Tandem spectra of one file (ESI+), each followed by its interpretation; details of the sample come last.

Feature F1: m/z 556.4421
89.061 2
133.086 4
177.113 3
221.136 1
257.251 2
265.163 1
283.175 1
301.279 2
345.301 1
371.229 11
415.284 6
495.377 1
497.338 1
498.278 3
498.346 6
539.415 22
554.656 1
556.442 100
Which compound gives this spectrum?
Likely Octaethylene glycol monododecyl ether, CCCCCCCCCCCCOCCOCCOCCOCCOCCOCCOCCOCCO or a close isomer (C28H58O9, [M+NH4]+). Class: Organooxygen compounds. Observed at 1.6 min.
Peaks: 89.061 C4H9O2+; 133.086 C6H13O3+; 177.113 C8H17O4+; 283.175 C12H27O7+; 371.229 C16H35O9+; 539.415 C28H59O9+ (loss of NH3); 556.442 precursor
Ranked candidates for C28H58O9 [M+NH4]+: Octaethylene glycol monododecyl ether, CCCCCCCCCCCCOCCOCCOCCOCCOCCOCCOCCOCCO 0.71; something else 0.29

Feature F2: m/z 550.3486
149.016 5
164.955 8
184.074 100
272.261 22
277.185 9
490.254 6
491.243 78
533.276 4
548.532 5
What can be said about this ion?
Best ion formula, uncertain: C27H53NO8P+. This scan alone may not settle the call. Observed at 1.9 min.

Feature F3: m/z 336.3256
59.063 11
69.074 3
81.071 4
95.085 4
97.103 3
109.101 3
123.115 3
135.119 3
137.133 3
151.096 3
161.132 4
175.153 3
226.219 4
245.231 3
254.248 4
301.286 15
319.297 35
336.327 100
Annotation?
Best ion formula, uncertain: C22H42NO+. This scan alone may not settle the call. Observed at 1.8 min.

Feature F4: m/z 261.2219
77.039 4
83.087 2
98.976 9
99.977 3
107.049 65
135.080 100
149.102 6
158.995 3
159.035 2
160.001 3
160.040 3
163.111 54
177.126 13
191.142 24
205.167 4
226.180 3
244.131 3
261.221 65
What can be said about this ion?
Candidate ion formulas, none certain: C18H29O+ 0.58. Assuming C18H29O+: fragment formulas: 163.111 C11H15O+, 135.080 C9H11O+, 107.049 C7H7O+. Observed at 1.9 min.

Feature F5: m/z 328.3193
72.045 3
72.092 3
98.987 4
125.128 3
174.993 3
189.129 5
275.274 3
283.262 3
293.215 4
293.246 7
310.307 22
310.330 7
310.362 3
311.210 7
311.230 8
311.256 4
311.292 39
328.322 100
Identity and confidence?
Composition C20H42NO2+; not identified further. Observed at 1.6 min.

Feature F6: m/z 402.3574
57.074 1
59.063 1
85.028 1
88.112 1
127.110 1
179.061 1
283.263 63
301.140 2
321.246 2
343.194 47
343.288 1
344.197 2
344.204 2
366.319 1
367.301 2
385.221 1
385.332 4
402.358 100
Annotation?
Best ion formula, uncertain: C23H48NO4+. This scan alone may not settle the call. Observed at 1.8 min.
Peaks: 283.263 C18H35O2+; 385.332 C23H45O4+ (loss of NH3); 402.358 precursor

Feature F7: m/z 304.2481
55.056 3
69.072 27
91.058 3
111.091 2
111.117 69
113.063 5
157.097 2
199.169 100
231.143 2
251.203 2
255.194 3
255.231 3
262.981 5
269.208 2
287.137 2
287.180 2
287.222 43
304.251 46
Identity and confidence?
Best ion formula, uncertain: C16H34NO4+. This ion alone may not settle the call. Observed at 1.6 min.
Peaks: 111.117 C8H15+; 199.169 C12H23O2+; 287.222 C16H31O4+ (loss of NH3); 304.251 precursor

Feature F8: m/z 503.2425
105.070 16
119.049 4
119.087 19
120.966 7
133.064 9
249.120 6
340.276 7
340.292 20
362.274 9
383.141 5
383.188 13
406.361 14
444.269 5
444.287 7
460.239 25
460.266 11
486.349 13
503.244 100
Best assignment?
Neutral losses: HNCO to 460.239. Low-mass fragments fit 119.087 C9H11+, 105.070 C8H9+. Observed at 1.7 min.

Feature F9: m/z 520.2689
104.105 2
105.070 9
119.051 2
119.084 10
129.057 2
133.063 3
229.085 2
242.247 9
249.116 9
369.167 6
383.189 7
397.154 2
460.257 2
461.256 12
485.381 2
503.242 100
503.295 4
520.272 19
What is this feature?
Best ion formula, uncertain: C31H38NO6+. Observed at 1.7 min.
Peaks: 105.070 C8H9+; 461.256 C29H35NO4+•; 503.242 C31H35O6+ (loss of NH3); 520.272 precursor

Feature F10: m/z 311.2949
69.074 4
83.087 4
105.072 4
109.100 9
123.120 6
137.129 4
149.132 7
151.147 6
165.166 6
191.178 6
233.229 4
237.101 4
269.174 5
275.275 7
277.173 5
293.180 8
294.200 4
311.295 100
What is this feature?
Best ion formula, uncertain: C20H39O2+. Observed at 1.8 min.

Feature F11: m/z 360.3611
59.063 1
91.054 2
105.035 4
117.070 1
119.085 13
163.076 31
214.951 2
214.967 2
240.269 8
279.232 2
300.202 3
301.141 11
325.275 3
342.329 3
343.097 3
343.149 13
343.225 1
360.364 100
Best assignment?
Best ion formula, uncertain: C25H46N+. Observed at 1.7 min.

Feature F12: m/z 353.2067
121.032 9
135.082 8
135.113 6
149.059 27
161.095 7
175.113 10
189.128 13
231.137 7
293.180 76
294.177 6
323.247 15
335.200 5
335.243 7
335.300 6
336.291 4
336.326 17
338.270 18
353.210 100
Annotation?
Low-mass fragments fit 135.113 C5H15N2O2+. Observed at 1.7 min.

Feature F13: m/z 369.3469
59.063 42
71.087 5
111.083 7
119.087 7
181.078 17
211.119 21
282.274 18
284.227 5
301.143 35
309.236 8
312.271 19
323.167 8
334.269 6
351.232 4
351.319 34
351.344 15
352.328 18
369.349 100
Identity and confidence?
Composition C22H45N2O2+; not identified further. This ion alone may not settle the call. Observed at 1.8 min.

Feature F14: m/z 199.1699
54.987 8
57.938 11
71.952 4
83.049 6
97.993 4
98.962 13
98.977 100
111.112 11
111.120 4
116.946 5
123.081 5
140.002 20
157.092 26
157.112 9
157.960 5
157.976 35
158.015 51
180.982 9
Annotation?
Best ion formula, uncertain: C12H23O2+. May be an in-source fragment. Much of the strong signal is not assigned to this ion. Observed at 1.6 min.

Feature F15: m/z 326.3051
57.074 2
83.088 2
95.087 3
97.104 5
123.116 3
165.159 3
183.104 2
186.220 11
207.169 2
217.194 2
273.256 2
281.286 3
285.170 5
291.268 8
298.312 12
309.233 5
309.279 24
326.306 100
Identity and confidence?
Composition C20H40NO2+; not identified further. This scan alone may not settle the call. Observed at 1.8 min.
Peaks: 281.286 C19H37O+ (loss of CH3NO); 291.268 C20H35O+ (loss of H2O + NH3); 298.312 C19H40NO+ (loss of CO); 309.279 C20H37O2+ (loss of NH3); 326.306 precursor

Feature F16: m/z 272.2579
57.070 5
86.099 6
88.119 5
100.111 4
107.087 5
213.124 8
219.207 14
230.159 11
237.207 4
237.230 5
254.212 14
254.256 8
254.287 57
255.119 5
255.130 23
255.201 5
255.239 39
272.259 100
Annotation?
Best ion formula, uncertain: C16H34NO2+. Observed at 1.7 min.

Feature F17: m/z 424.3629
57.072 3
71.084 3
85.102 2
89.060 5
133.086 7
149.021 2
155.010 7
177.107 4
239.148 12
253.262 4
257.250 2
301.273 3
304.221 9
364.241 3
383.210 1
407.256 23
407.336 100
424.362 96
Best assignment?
Likely Laureth-5, CCCCCCCCCCCCOCCOCCOCCOCCOCCO or a close isomer (C22H46O6, [M+NH4]+). This scan alone may not settle the call. Observed at 1.9 min.
Peaks: 239.148 C10H23O6+; 407.336 C22H47O6+ (loss of NH3); 424.362 precursor
Ranked candidates for C22H46O6 [M+NH4]+: Laureth-5, CCCCCCCCCCCCOCCOCCOCCOCCOCCO 0.72; CCCCCCCC(C)CCCOCCOCCOCCOCCOCCO 0.03; CCCCCCCCCC(C)COCCOCCOCCOCCOCCO 0.03; CCCCCCCCC(C)CCOCCOCCOCCOCCOCCO 0.03; something else 0.19

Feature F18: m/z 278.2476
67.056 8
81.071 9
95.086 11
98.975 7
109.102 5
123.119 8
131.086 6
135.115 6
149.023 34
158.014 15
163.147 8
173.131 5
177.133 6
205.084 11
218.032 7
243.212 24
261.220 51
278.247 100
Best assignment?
Neutral losses: H2O + NH3 to 243.212. Low-mass fragments fit 109.102 C8H13+, 95.086 C7H11+. Observed at 1.8 min.

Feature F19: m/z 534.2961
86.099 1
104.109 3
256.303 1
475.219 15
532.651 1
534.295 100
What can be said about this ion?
Best ion formula, uncertain: C24H50KNO7P+. This ion alone may not settle the call. Observed at 1.6 min.

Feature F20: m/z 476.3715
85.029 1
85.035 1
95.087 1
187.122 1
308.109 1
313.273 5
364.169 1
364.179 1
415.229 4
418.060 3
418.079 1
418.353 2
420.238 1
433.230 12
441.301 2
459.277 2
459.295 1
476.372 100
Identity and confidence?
Low-mass fragments fit 95.087 C7H11+, 85.029 C4H5O2+. Observed at 1.7 min.

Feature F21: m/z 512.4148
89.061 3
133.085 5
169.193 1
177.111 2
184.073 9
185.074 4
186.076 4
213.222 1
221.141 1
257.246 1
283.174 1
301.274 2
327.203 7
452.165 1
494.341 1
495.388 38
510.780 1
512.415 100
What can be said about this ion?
Tentatively Dodecylheptaglycol, CCCCCCCCCCCCOCCOCCOCCOCCOCCOCCOCCO or a related isomer (C26H54O8, [M+NH4]+). Observed at 1.7 min.
Peaks: 184.073 C9H12O4+•; 186.076 C8H12NO4+; 327.203 C14H31O8+; 495.388 C26H55O8+ (loss of NH3); 512.415 precursor
Ranked candidates for C26H54O8 [M+NH4]+: Dodecylheptaglycol, CCCCCCCCCCCCOCCOCCOCCOCCOCCOCCOCCO 0.65; something else 0.35

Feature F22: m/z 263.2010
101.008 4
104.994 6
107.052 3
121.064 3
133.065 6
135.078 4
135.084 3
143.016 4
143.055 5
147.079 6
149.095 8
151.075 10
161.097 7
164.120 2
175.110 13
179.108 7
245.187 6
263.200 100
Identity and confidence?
Composition C17H27O2+; not identified further. This scan alone may not settle the call. Observed at 1.8 min.

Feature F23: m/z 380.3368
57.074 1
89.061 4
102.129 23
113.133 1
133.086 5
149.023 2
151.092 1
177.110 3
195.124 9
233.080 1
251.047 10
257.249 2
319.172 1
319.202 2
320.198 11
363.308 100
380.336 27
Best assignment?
Composition C20H46NO5+; not identified further. This scan alone may not settle the call. Observed at 1.9 min.

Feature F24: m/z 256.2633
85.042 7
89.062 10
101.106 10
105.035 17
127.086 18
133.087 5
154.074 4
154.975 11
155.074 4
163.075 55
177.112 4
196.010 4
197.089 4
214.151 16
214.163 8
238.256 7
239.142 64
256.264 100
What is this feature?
Best ion formula, uncertain: C16H34NO+. Observed at 1.7 min.

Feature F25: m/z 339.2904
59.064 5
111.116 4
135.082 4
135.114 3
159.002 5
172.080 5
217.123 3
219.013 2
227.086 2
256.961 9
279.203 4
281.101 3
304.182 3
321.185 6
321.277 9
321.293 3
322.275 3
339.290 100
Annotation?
Best ion formula, uncertain: C21H39O3+. This scan alone may not settle the call. Observed at 1.7 min.

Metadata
Species: Mus musculus
Study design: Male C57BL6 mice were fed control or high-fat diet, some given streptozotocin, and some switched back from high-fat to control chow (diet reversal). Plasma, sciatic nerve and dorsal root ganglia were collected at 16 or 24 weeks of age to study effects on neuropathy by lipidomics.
Sample: treatment: high-fat diet plus streptozotocin, diet reversed to control; strain: C57BL/6; time: 24 weeks of age; material: dorsal root ganglia
Dataset: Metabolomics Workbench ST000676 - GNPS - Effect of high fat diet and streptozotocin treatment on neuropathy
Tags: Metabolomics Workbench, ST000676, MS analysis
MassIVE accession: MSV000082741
